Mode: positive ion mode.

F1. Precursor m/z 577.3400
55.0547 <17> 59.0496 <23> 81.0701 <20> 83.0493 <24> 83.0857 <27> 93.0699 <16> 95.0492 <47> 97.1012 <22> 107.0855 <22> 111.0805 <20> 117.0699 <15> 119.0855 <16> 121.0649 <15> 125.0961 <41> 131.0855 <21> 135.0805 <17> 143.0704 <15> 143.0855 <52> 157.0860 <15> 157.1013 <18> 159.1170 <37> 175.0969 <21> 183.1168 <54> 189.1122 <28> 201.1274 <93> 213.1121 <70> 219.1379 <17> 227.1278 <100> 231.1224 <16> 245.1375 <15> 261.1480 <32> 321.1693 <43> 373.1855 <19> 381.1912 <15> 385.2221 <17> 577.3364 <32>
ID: Small ions: 159.1170 C12H15+, 157.1013 C12H13+, 157.0860 C8H13O3+, 143.0855 C11H11+, 143.0704 C7H11O3+, 135.0805 C9H11O+, 131.0855 C10H11+, 121.0649 C8H9O+, 119.0855 C9H11+, 117.0699 C9H9+, 111.0805 C7H11O+, 107.0855 C8H11+, 97.1012 C7H13+, 95.0492 C6H7O+, 93.0699 C7H9+, 83.0857 C6H11+, 83.0493 C5H7O+, 81.0701 C6H9+, 59.0496 C3H7O+, 55.0547 C4H7+. Formula candidates: C29H53O9S+ (score 0.24, explains 95%). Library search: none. Elutes at 199 s.

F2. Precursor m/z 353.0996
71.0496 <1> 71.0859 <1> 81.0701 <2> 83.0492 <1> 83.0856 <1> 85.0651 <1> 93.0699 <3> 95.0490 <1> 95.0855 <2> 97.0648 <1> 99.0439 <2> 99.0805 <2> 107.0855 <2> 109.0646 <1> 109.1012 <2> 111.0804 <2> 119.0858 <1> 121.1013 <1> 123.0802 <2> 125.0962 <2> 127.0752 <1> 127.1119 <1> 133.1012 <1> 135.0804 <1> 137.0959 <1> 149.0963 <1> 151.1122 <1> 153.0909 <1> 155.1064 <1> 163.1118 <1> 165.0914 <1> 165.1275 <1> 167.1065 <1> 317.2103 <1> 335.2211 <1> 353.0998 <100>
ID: Likely formula C18H18O6 ([M+Na]+, ion C18H18NaO6+). This scan alone may not settle the call. Confidence 0.72. Elutes at 199 s.
Peak formulas, by exact mass: 71.0496 = C4H7O+; 71.0859 = C5H11+; 81.0701 = C6H9+; 83.0492 = C5H7O+; 83.0856 = C6H11+; 85.0651 = C5H9O+; 93.0699 = C7H9+; 95.0490 = C6H7O+; 95.0855 = C7H11+; 97.0648 = C6H9O+; 99.0439 = C5H7O2+; 99.0805 = C6H11O+; 107.0855 = C8H11+; 109.0646 = C7H9O+; 109.1012 = C8H13+; 111.0804 = C7H11O+; 119.0858 = C9H11+; 127.0752 = C7H11O2+; 133.1012 = C10H13+; 135.0804 = C9H11O+; 137.0959 = C9H13O+; 149.0963 = C10H13O+; 151.1122 = C10H15O+; 153.0909 = C9H13O2+; 163.1118 = C11H15O+; 165.0914 = C10H13O2+; 167.1065 = C10H15O2+; 353.0998 = precursor

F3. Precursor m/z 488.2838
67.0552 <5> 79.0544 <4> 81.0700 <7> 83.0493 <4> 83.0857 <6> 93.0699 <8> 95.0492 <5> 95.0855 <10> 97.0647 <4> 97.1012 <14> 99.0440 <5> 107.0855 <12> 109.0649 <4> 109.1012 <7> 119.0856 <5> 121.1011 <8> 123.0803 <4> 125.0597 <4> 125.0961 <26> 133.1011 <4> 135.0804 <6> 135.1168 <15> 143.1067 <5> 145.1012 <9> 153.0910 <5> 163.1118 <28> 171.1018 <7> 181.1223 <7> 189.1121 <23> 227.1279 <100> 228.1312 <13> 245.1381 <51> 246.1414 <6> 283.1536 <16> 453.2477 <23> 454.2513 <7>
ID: Ion formula probably C24H42NO9+. This ion alone may not settle the call. Confidence 0.67. Elutes at 200 s.
Peak formulas, by exact mass: 67.0552 = C5H7+; 81.0700 = C6H9+; 83.0857 = C6H11+; 93.0699 = C7H9+; 95.0492 = C6H7O+; 95.0855 = C7H11+; 97.1012 = C7H13+; 99.0440 = C5H7O2+; 107.0855 = C8H11+; 109.0649 = C7H9O+; 109.1012 = C8H13+; 119.0856 = C9H11+; 125.0597 = C7H9O2+; 133.1011 = C10H13+; 135.0804 = C9H11O+; 135.1168 = C10H15+; 143.1067 = C8H15O2+; 145.1012 = C11H13+; 153.0910 = C9H13O2+; 163.1118 = C11H15O+; 171.1018 = C9H15O3+; 181.1223 = C11H17O2+; 189.1121 = C9H17O4+; 227.1279 = C12H19O4+; 245.1381 = C12H21O5+; 283.1536 = C15H23O5+; 453.2477 = C24H37O8+

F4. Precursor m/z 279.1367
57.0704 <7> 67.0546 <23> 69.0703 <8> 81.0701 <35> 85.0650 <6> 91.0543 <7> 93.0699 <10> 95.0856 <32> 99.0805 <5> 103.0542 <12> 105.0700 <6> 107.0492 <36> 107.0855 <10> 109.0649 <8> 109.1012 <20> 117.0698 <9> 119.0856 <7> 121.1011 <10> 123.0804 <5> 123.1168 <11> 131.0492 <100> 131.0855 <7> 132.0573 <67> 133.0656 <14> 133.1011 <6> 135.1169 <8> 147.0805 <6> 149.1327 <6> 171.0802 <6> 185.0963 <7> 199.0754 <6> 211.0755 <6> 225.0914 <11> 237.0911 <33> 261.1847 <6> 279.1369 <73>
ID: Ion formula probably C19H19O2+. Confidence 0.68. Elutes at 200 s.
Peak formulas, by exact mass: 57.0704 = C4H9+; 67.0546 = C5H7+; 69.0703 = C5H9+; 81.0701 = C6H9+; 85.0650 = C5H9O+; 91.0543 = C7H7+; 93.0699 = C7H9+; 95.0856 = C7H11+; 99.0805 = C6H11O+; 103.0542 = C8H7+; 105.0700 = C8H9+; 107.0492 = C7H7O+; 107.0855 = C8H11+; 109.0649 = C7H9O+; 109.1012 = C8H13+; 117.0698 = C9H9+; 119.0856 = C9H11+; 131.0492 = C9H7O+; 131.0855 = C10H11+; 132.0573 = C9H8O+•; 133.0656 = C9H9O+; 133.1011 = C10H13+; 147.0805 = C10H11O+; 171.0802 = C12H11O+; 185.0963 = C13H13O+; 199.0754 = C13H11O2+; 211.0755 = C14H11O2+; 225.0914 = C15H13O2+; 237.0911 = C16H13O2+; 279.1369 = precursor

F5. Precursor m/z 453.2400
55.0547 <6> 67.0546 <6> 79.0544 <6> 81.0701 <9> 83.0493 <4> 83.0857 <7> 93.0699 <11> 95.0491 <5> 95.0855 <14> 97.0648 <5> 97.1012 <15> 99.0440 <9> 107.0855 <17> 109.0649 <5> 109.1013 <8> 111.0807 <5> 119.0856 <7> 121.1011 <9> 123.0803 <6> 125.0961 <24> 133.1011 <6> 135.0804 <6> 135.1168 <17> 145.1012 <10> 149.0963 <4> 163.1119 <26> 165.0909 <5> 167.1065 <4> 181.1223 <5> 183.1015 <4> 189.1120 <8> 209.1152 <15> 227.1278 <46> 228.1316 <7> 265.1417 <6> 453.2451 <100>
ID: Small ions: 163.1119 C11H15O+, 149.0963 C10H13O+, 145.1012 C11H13+, 135.1168 C10H15+, 135.0804 C9H11O+, 133.1011 C10H13+, 119.0856 C9H11+, 111.0807 C7H11O+, 109.1013 C8H13+, 109.0649 C7H9O+, 107.0855 C8H11+, 97.1012 C7H13+, 97.0648 C6H9O+, 95.0855 C7H11+, 95.0491 C6H7O+, 93.0699 C7H9+, 83.0857 C6H11+, 83.0493 C5H7O+, 81.0701 C6H9+, 79.0544 C6H7+, 67.0546 C5H7+, 55.0547 C4H7+. Formula: undetermined. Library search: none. Elutes at 200 s.

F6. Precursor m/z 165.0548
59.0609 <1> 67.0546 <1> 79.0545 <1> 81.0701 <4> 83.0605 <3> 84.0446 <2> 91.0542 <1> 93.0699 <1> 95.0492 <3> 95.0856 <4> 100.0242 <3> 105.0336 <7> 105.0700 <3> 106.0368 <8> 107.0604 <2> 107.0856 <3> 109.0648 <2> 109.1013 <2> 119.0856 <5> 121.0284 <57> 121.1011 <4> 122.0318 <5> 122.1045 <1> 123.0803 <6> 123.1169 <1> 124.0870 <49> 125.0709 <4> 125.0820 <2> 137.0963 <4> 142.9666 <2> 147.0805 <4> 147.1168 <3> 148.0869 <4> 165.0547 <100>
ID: Ion formula probably C9H9O3+. Confidence 0.67. Elutes at 201 s.
Peak formulas, by exact mass: 81.0701 = C6H9+; 95.0492 = C6H7O+; 105.0336 = C7H5O+; 121.0284 = C7H5O2+; 165.0547 = precursor

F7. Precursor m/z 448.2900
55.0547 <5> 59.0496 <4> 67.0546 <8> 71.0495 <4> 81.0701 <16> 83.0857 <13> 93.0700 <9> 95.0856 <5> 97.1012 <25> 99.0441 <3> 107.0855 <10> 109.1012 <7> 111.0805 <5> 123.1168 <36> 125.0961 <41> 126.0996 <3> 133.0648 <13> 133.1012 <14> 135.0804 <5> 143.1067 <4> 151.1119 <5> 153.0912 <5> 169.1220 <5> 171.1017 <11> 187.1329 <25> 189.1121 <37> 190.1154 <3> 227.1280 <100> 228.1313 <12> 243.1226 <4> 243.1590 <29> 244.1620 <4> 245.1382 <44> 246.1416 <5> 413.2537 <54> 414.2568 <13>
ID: Ion formula probably C22H42NO8+. Elutes at 201 s.
Peak formulas, by exact mass: 55.0547 = C4H7+; 59.0496 = C3H7O+; 67.0546 = C5H7+; 81.0701 = C6H9+; 83.0857 = C6H11+; 93.0700 = C7H9+; 95.0856 = C7H11+; 97.1012 = C7H13+; 107.0855 = C8H11+; 109.1012 = C8H13+; 111.0805 = C7H11O+; 123.1168 = C9H15+; 133.0648 = C9H9O+; 133.1012 = C10H13+; 135.0804 = C9H11O+; 151.1119 = C10H15O+; 153.0912 = C9H13O2+; 169.1220 = C10H17O2+; 171.1017 = C9H15O3+; 187.1329 = C10H19O3+; 189.1121 = C9H17O4+; 227.1280 = C12H19O4+; 243.1226 = C12H19O5+; 243.1590 = C13H23O4+; 245.1382 = C12H21O5+; 413.2537 = C22H37O7+

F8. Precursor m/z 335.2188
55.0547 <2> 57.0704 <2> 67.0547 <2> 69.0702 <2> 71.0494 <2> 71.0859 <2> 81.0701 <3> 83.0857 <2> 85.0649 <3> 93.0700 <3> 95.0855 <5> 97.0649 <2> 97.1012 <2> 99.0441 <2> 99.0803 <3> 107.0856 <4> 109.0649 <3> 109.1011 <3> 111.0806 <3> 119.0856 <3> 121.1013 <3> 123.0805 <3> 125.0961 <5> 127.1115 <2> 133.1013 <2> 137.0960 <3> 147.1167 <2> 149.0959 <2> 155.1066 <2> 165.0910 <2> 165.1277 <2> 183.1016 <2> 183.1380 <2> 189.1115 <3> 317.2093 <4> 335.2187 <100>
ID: Likely formula C18H32O4 ([M+Na]+, ion C18H32NaO4+). Confidence 0.74. Elutes at 201 s.
Peak formulas, by exact mass: 55.0547 = C4H7+; 57.0704 = C4H9+; 67.0547 = C5H7+; 69.0702 = C5H9+; 71.0494 = C4H7O+; 71.0859 = C5H11+; 81.0701 = C6H9+; 83.0857 = C6H11+; 85.0649 = C5H9O+; 93.0700 = C7H9+; 95.0855 = C7H11+; 97.0649 = C6H9O+; 97.1012 = C7H13+; 99.0441 = C5H7O2+; 99.0803 = C6H11O+; 107.0856 = C8H11+; 109.0649 = C7H9O+; 109.1011 = C8H13+; 111.0806 = C7H11O+; 119.0856 = C9H11+; 127.1115 = C8H15O+; 133.1013 = C10H13+; 137.0960 = C9H13O+; 147.1167 = C11H15+; 149.0959 = C10H13O+; 155.1066 = C9H15O2+; 165.0910 = C10H13O2+; 165.1277 = C11H17O+; 183.1016 = C10H15O3+; 183.1380 = C11H19O2+; 189.1115 = C9H17O4+; 317.2093 = C18H30NaO3+; 335.2187 = precursor

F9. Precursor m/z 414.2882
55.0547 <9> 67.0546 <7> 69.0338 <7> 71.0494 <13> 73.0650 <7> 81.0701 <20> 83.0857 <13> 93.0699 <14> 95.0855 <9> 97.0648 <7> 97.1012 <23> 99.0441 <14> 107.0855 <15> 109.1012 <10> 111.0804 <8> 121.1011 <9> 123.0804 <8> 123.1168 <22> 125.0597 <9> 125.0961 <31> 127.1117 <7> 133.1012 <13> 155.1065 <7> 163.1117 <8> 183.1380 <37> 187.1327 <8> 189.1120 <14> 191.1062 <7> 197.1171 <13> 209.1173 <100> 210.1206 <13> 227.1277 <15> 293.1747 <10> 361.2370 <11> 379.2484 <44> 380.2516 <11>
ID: Small ions: 133.1012 C10H13+, 127.1117 C8H15O+, 125.0597 C7H9O2+, 123.1168 C9H15+, 109.1012 C8H13+, 107.0855 C8H11+, 99.0441 C5H7O2+, 97.1012 C7H13+, 97.0648 C6H9O+, 95.0855 C7H11+, 93.0699 C7H9+, 83.0857 C6H11+, 81.0701 C6H9+, 73.0650 C4H9O+, 71.0494 C4H7O+, 69.0338 C4H5O+, 67.0546 C5H7+, 55.0547 C4H7+. Formula: undetermined. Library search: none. Elutes at 201 s.

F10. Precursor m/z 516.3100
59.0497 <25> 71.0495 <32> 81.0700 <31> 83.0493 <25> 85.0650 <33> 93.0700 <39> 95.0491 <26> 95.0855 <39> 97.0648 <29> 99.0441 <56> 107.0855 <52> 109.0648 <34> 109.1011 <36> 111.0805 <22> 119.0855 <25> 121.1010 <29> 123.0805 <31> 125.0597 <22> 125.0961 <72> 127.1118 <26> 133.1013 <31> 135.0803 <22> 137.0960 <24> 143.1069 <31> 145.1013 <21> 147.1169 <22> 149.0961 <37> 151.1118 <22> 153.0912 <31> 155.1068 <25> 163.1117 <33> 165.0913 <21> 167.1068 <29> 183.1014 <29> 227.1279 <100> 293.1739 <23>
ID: Formula candidates: C33H42NO4+ (score 0.67, explains 100%); C26H47NO7P+ (score 0.09, explains 100%). Under C33H42NO4+: peaks explained: 293.1739 C17H25O4+, 227.1279 C12H19O4+, 183.1014 C10H15O3+, 167.1068 C10H15O2+, 165.0913 C10H13O2+, 163.1117 C11H15O+, 155.1068 C9H15O2+, 153.0912 C9H13O2+, 151.1118 C10H15O+, 149.0961 C10H13O+, 147.1169 C11H15+, 145.1013 C11H13+, 143.1069 C8H15O2+, 137.0960 C9H13O+, 135.0803 C9H11O+, 133.1013 C10H13+, 127.1118 C8H15O+, 125.0597 C7H9O2+, 119.0855 C9H11+, 111.0805 C7H11O+, 109.1011 C8H13+, 109.0648 C7H9O+, 107.0855 C8H11+, 99.0441 C5H7O2+, 97.0648 C6H9O+, 95.0855 C7H11+, 95.0491 C6H7O+, 93.0700 C7H9+, 85.0650 C5H9O+, 83.0493 C5H7O+, 81.0700 C6H9+, 71.0495 C4H7O+, 59.0497 C3H7O+. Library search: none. Elutes at 201 s.

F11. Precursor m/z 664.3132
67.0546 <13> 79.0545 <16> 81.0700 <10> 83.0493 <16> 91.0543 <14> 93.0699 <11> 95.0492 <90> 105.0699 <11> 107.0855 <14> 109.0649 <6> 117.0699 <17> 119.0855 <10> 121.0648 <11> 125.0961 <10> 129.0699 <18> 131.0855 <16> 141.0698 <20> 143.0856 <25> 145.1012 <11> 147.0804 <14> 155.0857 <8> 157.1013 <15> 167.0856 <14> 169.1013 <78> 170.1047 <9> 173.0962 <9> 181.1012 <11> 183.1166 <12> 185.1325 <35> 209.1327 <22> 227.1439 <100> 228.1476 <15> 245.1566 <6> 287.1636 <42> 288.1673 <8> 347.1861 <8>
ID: Likely formula C30H46O15 ([M+NH4]+, ion C30H50NO15+). This scan alone may not settle the call. Confidence 0.74. Elutes at 202 s.
Peak formulas, by exact mass: 67.0546 = C5H7+; 79.0545 = C6H7+; 81.0700 = C6H9+; 83.0493 = C5H7O+; 91.0543 = C7H7+; 93.0699 = C7H9+; 95.0492 = C6H7O+; 105.0699 = C8H9+; 107.0855 = C8H11+; 109.0649 = C7H9O+; 117.0699 = C9H9+; 119.0855 = C9H11+; 121.0648 = C8H9O+; 129.0699 = C10H9+; 131.0855 = C10H11+; 141.0698 = C11H9+; 143.0856 = C11H11+; 145.1012 = C11H13+; 147.0804 = C10H11O+; 155.0857 = C12H11+; 157.1013 = C12H13+; 167.0856 = C13H11+; 169.1013 = C13H13+; 173.0962 = C12H13O+; 181.1012 = C14H13+; 183.1166 = C14H15+; 185.1325 = C14H17+; 209.1327 = C16H17+; 227.1439 = C16H19O+; 287.1636 = C18H23O3+; 347.1861 = C20H27O5+

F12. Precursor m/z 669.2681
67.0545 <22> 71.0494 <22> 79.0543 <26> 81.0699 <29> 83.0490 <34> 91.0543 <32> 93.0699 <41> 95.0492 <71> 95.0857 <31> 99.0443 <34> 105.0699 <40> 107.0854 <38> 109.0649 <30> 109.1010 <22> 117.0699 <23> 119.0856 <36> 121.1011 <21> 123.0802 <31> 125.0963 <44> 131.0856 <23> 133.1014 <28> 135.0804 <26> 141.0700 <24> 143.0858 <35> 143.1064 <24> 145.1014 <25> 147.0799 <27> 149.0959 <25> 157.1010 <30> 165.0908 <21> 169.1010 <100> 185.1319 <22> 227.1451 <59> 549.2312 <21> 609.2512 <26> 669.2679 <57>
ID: Small ions: 169.1010 C13H13+, 157.1010 C12H13+, 145.1014 C11H13+, 143.0858 C11H11+, 141.0700 C11H9+, 133.1014 C10H13+, 131.0856 C10H11+, 119.0856 C9H11+, 117.0699 C9H9+, 109.1010 C8H13+, 109.0649 C7H9O+, 107.0854 C8H11+, 105.0699 C8H9+, 99.0443 C5H7O2+, 95.0857 C7H11+, 95.0492 C6H7O+, 93.0699 C7H9+, 91.0543 C7H7+, 81.0699 C6H9+, 79.0543 C6H7+, 71.0494 C4H7O+, 67.0545 C5H7+. Often a marker: 91.0543 (benzyl or tropylium); isomers are possible. Formula: undetermined. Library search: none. Elutes at 203 s.

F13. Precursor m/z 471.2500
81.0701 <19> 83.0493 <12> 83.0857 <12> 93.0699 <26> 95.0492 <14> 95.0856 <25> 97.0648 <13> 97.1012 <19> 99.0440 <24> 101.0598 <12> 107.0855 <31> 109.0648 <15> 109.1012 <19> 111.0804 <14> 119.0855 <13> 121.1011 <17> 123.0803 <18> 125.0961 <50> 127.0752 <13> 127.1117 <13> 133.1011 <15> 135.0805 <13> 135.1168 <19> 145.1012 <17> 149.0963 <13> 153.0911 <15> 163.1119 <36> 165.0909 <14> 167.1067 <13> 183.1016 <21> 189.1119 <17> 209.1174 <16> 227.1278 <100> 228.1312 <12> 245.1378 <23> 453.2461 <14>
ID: Ion formula probably C26H40KO5+. This ion alone may not settle the call. Confidence 0.54. Elutes at 203 s.
Peak formulas, by exact mass: 81.0701 = C6H9+; 83.0493 = C5H7O+; 83.0857 = C6H11+; 93.0699 = C7H9+; 95.0492 = C6H7O+; 95.0856 = C7H11+; 97.0648 = C6H9O+; 97.1012 = C7H13+; 99.0440 = C5H7O2+; 101.0598 = C5H9O2+; 107.0855 = C8H11+; 109.0648 = C7H9O+; 109.1012 = C8H13+; 111.0804 = C7H11O+; 119.0855 = C9H11+; 127.0752 = C7H11O2+; 127.1117 = C8H15O+; 133.1011 = C10H13+; 135.0805 = C9H11O+; 135.1168 = C10H15+; 145.1012 = C11H13+; 149.0963 = C10H13O+; 153.0911 = C9H13O2+; 163.1119 = C11H15O+; 165.0909 = C10H13O2+; 167.1067 = C10H15O2+; 183.1016 = C10H15O3+; 189.1119 = C9H17O4+; 209.1174 = C12H17O3+; 227.1278 = C12H19O4+; 245.1378 = C12H21O5+

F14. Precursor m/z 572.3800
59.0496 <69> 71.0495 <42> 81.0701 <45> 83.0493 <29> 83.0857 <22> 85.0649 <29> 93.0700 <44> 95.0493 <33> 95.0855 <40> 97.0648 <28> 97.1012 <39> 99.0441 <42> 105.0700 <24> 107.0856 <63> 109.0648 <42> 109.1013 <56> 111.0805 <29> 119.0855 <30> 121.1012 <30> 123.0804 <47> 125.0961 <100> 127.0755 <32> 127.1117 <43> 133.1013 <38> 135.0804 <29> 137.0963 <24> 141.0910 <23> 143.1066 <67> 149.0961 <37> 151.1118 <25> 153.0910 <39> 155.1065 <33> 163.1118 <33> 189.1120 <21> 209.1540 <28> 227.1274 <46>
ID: Likely formula C30H50O9 ([M+NH4]+, ion C30H54NO9+). This scan alone may not settle the call. Confidence 0.76. Elutes at 203 s.
Peak formulas, by exact mass: 59.0496 = C3H7O+; 71.0495 = C4H7O+; 81.0701 = C6H9+; 83.0493 = C5H7O+; 83.0857 = C6H11+; 85.0649 = C5H9O+; 93.0700 = C7H9+; 95.0493 = C6H7O+; 95.0855 = C7H11+; 97.0648 = C6H9O+; 97.1012 = C7H13+; 99.0441 = C5H7O2+; 105.0700 = C8H9+; 107.0856 = C8H11+; 109.0648 = C7H9O+; 109.1013 = C8H13+; 111.0805 = C7H11O+; 119.0855 = C9H11+; 127.0755 = C7H11O2+; 127.1117 = C8H15O+; 133.1013 = C10H13+; 135.0804 = C9H11O+; 137.0963 = C9H13O+; 141.0910 = C8H13O2+; 143.1066 = C8H15O2+; 149.0961 = C10H13O+; 151.1118 = C10H15O+; 153.0910 = C9H13O2+; 155.1065 = C9H15O2+; 163.1118 = C11H15O+; 189.1120 = C9H17O4+; 209.1540 = C13H21O2+; 227.1274 = C12H19O4+

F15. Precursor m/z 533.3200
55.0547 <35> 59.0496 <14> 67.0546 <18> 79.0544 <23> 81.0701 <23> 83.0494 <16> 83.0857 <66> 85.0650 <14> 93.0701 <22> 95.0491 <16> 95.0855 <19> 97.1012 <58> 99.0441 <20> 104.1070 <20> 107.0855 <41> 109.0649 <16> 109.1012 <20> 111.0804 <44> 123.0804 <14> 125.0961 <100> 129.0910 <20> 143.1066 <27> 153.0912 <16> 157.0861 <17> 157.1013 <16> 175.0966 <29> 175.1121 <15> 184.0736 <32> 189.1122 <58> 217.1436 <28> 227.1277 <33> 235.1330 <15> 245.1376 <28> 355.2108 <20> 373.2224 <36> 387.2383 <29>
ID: Small ions: 157.1013 C12H13+, 157.0861 C8H13O3+, 129.0910 C7H13O2+, 111.0804 C7H11O+, 109.1012 C8H13+, 109.0649 C7H9O+, 107.0855 C8H11+, 104.1070 C5H14NO+, 99.0441 C5H7O2+, 97.1012 C7H13+, 95.0855 C7H11+, 95.0491 C6H7O+, 93.0701 C7H9+, 85.0650 C5H9O+, 83.0857 C6H11+, 83.0494 C5H7O+, 81.0701 C6H9+, 79.0544 C6H7+, 67.0546 C5H7+, 59.0496 C3H7O+, 55.0547 C4H7+. Often a marker: 104.1070 (choline); isomers are possible. Formula: undetermined. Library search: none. Elutes at 204 s.

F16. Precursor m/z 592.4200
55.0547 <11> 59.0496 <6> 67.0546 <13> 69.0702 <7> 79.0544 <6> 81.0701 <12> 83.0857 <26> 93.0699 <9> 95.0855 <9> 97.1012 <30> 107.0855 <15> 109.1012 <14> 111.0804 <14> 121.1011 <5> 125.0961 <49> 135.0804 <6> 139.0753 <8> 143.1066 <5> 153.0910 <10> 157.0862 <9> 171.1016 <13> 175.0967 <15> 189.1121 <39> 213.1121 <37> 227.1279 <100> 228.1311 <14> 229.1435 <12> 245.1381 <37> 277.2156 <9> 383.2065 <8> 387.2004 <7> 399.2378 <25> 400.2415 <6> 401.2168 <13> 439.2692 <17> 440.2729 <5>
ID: Formula candidates: C34H58NO7+ (score 0.84, explains 92%). Under C34H58NO7+: peaks explained: 439.2692 C24H39O7+, 399.2378 C21H35O7+, 383.2065 C20H31O7+, 277.2156 C18H29O2+, 245.1381 C12H21O5+, 229.1435 C12H21O4+, 227.1279 C12H19O4+, 213.1121 C11H17O4+, 189.1121 C9H17O4+, 175.0967 C8H15O4+, 171.1016 C9H15O3+, 157.0862 C8H13O3+, 153.0910 C9H13O2+, 143.1066 C8H15O2+, 139.0753 C8H11O2+, 135.0804 C9H11O+, 111.0804 C7H11O+, 109.1012 C8H13+, 107.0855 C8H11+, 97.1012 C7H13+, 95.0855 C7H11+, 93.0699 C7H9+, 83.0857 C6H11+, 81.0701 C6H9+, 79.0544 C6H7+, 69.0702 C5H9+, 67.0546 C5H7+, 59.0496 C3H7O+, 55.0547 C4H7+. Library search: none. Elutes at 204 s.

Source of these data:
Source: Homo sapiens
Instrument: Q Exactive
Time: day 3
Material: arm skin swab
Extract: ethanol-water (9:1)
Method: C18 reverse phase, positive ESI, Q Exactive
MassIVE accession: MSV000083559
